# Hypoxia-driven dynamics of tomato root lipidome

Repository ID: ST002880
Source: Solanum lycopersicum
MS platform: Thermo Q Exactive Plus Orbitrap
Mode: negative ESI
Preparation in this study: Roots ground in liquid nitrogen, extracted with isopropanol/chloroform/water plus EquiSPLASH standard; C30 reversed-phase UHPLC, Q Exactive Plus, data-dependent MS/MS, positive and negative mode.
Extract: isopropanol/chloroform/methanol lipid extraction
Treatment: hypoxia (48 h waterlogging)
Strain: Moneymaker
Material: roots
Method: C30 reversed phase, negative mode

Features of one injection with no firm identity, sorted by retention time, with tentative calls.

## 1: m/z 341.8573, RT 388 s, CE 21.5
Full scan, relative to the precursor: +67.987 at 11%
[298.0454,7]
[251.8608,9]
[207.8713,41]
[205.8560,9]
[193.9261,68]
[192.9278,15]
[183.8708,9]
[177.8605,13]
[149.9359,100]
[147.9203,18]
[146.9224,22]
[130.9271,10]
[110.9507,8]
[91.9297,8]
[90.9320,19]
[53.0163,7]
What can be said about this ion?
Reads as inorganic or metal-containing ion. Confidence 0.80.

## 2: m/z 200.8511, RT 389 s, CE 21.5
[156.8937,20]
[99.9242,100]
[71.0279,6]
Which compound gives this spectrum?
Reads as inorganic or metal-containing ion. A better scan would help confirm this. Confidence 0.78. The spectrum may be mixed.

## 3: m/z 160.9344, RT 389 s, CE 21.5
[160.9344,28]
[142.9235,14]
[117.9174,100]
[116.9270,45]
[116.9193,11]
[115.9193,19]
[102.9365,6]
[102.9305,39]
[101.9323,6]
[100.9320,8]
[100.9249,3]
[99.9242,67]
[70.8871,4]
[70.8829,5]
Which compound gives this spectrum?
Reads as inorganic or metal-containing ion. Confidence 0.80. The spectrum may be mixed.

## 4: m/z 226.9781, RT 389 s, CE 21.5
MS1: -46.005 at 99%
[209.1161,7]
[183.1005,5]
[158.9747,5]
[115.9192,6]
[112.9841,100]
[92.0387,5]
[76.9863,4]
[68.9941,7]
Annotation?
Reads as inorganic or metal-containing ion. A better scan would help confirm this. Confidence 0.78.

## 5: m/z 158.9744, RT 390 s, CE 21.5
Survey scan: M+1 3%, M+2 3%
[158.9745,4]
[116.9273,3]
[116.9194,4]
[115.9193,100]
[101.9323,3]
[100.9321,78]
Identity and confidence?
Reads as inorganic or metal-containing ion. Confidence 0.80.

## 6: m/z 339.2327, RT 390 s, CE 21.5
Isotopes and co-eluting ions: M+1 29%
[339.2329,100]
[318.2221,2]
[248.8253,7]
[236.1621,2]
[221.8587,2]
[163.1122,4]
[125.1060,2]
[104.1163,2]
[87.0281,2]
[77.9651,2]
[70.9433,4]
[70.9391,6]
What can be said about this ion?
Composition C23H31O2-; not identified further. A better scan would help confirm this.

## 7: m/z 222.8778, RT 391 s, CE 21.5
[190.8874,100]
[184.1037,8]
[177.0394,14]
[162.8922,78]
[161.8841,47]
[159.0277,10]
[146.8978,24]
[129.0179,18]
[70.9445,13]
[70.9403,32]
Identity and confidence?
Reads as inorganic or metal-containing ion. Confidence 0.80.

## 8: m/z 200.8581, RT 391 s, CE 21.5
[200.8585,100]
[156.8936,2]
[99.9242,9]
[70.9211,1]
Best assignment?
Reads as inorganic or metal-containing ion. Confidence 0.80.
